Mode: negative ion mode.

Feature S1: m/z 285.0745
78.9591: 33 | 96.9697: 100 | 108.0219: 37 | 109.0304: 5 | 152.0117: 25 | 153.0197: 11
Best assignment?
C9H18O8P-; most likely C9H19O8P as [M-H]-. No structure assigned. (p = 0.82). Energy setting: 27.5.
Possible structures for C9H19O8P [M-H]- (probability): CCCC1OC(COP(=O)(O)O)C(O)C(O)C1O 8% | CCCCC(=O)C(O)C(O)C(O)COP(=O)(O)O (in silico) 6% | CC(C)CC(=O)C(O)C(O)C(O)COP(=O)(O)O (in silico) 3% | not listed 83%

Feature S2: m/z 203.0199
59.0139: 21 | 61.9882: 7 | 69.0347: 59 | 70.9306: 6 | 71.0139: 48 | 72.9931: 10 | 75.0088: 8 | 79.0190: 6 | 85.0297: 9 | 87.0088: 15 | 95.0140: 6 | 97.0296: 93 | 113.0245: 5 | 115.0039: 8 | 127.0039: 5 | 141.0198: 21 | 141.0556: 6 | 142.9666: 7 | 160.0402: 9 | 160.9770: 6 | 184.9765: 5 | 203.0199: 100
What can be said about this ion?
[M-H]- of C7H8O7; best candidate, uncertain: Daucic acid, O=C(O)C1=CC(O)C(O)C(C(=O)O)O1. (p = 0.61). Energy setting: 27.5.
Possible structures for C7H8O7 [M-H]- (probability): Daucic acid, O=C(O)C1=CC(O)C(O)C(C(=O)O)O1 61% | O=C(O)CC(O)C1OC(=O)C(O)=C1O 4% | not listed 35%

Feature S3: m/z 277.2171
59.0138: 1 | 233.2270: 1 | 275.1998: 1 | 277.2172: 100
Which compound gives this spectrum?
The ion is C18H29O2-. Class: Fatty Acyls. (p = 1.00). Energy setting: 27.5.

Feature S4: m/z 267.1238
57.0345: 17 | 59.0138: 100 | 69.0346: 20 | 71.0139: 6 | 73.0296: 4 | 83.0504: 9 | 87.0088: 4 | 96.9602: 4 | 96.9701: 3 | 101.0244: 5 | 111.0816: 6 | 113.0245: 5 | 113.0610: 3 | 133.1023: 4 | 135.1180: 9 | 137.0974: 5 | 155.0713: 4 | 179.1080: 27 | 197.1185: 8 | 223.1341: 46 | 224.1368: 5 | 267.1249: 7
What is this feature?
C14H19O5-; most likely C14H20O5 as [M-H]-. No structure assigned. (p = 0.84). Energy setting: 27.5.

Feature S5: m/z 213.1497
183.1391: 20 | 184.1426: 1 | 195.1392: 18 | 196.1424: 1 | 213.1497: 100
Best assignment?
C12H21O3-; most likely C12H22O3 as [M-H]-. No structure assigned. (p = 1.00). Energy setting: 27.5.

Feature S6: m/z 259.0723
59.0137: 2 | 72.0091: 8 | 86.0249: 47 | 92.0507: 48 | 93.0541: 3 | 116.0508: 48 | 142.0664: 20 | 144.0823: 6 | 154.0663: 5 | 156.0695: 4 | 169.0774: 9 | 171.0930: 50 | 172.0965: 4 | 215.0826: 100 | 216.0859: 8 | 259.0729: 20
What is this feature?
[M-H]- of C13H12N2O4; best candidate, uncertain: O=C(O)C1Cc2c([nH]c3ccccc23)C(C(=O)O)N1. Class: Harmala alkaloids. (p = 0.64). Energy setting: 27.5.
Possible structures for C13H12N2O4 [M-H]- (probability): O=C(O)C1Cc2c([nH]c3ccccc23)C(C(=O)O)N1 64% | not listed 36%

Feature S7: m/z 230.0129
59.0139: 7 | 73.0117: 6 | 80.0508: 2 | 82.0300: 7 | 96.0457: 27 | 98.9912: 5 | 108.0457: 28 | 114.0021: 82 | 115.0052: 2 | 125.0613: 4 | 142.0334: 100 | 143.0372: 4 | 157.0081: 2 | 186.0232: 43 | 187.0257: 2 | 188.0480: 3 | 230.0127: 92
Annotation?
[M-H]- of C8H9NO5S; best candidate, uncertain: O=C(O)C1CSC2(C(=O)O)CCC(=O)N12. Class: Carboxylic acids and derivatives. (p = 0.54). Energy setting: 27.5.
Possible structures for C8H9NO5S [M-H]- (probability): O=C(O)C1CSC2(C(=O)O)CCC(=O)N12 54% | not listed 46%

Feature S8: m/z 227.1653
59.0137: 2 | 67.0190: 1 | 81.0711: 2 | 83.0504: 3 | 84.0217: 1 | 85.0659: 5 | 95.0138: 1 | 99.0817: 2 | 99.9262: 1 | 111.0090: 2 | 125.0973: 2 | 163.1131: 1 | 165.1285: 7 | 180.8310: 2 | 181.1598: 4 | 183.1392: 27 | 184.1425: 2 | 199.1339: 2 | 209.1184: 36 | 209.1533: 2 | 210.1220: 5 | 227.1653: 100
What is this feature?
The ion is C13H23O3-. (p = 0.94). Energy setting: 27.5.

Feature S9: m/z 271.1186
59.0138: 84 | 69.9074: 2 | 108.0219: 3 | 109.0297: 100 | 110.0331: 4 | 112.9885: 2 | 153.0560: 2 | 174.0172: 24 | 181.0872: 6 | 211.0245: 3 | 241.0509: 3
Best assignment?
Tentative composition C13H19O6-. (p = 0.87). Energy setting: 27.5.

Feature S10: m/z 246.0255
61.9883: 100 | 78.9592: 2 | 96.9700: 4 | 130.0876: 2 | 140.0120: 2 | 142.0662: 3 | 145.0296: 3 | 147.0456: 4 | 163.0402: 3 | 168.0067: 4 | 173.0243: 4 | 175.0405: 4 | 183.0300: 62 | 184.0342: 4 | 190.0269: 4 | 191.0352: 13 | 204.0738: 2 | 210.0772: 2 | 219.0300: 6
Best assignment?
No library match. Tentative formulas, best first: C8H8NO8- (score 0.88, explains 44%). Energy setting: 27.5.

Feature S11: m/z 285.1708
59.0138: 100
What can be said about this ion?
Tentative composition C15H25O5-. (p = 0.86). Energy setting: 27.5.

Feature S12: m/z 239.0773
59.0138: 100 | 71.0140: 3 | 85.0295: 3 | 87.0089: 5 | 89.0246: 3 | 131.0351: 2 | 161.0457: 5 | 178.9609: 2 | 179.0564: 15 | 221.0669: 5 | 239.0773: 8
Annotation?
Likely myo-Inositol, OC1C(O)C(O)C(O)C(O)C1O or a close isomer (C6H12O6, [M+CH3COO]-). Class: Organooxygen compounds. (p = 0.70). Energy setting: 27.5.
Possible structures for C6H12O6 [M+CH3COO]- (probability): myo-Inositol, OC1C(O)C(O)C(O)C(O)C1O 70% | not listed 30%

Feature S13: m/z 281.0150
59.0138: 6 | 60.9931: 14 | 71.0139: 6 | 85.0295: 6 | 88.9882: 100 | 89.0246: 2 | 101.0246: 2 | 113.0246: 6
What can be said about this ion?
C8H9O11-; most likely C8H10O11 as [M-H]-. No structure assigned. (p = 0.82). Energy setting: 27.5.

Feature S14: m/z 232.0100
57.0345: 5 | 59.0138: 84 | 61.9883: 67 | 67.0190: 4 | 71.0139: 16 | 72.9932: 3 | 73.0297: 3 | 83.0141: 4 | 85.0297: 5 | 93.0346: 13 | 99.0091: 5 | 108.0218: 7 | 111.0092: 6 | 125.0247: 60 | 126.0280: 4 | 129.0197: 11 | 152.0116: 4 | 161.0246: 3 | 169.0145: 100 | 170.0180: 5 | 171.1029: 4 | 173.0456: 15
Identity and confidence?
Tentative composition C7H6NO8-. (p = 0.51). Energy setting: 27.5.

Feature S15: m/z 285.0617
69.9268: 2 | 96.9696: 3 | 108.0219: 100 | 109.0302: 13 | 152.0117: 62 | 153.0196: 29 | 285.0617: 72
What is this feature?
Tentatively O=C(O)c1cc(OC2OCC(O)C(O)C2O)ccc1O or a related isomer (C12H14O8, [M-H]-). Class: Organooxygen compounds. (p = 0.53). Energy setting: 27.5.
Possible structures for C12H14O8 [M-H]- (probability): O=C(O)c1cc(OC2OCC(O)C(O)C2O)ccc1O 41% | 2,3-dihydroxybenzoic acid, O=C(O)c1cccc(OC2OCC(O)C(O)C2O)c1O 4% | not listed 55%

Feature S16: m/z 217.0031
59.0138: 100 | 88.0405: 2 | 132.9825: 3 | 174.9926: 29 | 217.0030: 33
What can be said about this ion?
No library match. Tentative formulas, best first: C4H11O6P2- (score 0.82, explains 79%); C5H5N4O4S- (score 0.15, explains 58%). If right, neutral C4H12O6P2, [M-H]-. Neutral losses: C2H2O to 174.9926. Small ions: 59.0138 C2H3O2-. Energy setting: 27.5.

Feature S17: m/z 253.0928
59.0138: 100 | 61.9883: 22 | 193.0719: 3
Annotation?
Tentative composition C9H17O8-. (p = 0.57). Energy setting: 27.5.

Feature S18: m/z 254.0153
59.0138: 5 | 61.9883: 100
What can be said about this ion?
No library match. Tentative formulas, best first: C7H12NO5S2- (score 0.34, explains 85%). Energy setting: 27.5.

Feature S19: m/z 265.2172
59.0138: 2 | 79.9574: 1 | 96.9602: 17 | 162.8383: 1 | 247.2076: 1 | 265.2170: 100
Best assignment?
Tentative composition C17H29O2-. Energy setting: 27.5.

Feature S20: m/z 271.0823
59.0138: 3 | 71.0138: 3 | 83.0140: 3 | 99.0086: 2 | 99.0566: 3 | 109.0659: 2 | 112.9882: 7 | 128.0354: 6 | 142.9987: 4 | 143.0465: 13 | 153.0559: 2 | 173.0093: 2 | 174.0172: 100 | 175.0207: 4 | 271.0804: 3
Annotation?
C12H15O7-; most likely C12H16O7 as [M-H]-. No structure assigned. (p = 0.70). Energy setting: 27.5.

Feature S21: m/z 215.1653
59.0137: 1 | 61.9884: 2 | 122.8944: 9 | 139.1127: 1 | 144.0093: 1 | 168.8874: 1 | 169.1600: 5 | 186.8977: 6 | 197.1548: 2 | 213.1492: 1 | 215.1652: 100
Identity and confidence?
The ion is C12H23O3-. Energy setting: 27.5.

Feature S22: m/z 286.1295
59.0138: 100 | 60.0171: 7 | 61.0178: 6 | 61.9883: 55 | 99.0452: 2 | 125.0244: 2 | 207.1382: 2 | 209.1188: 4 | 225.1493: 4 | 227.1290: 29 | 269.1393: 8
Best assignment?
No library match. Tentative formulas, best first: C13H20NO6- (score 0.79, explains 61%). Small ions: 59.0138 C2H3O2-. Energy setting: 27.5.

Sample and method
Study organism: Quercus aliena var. acutiserrata
Acquired on: Q Exactive
Title: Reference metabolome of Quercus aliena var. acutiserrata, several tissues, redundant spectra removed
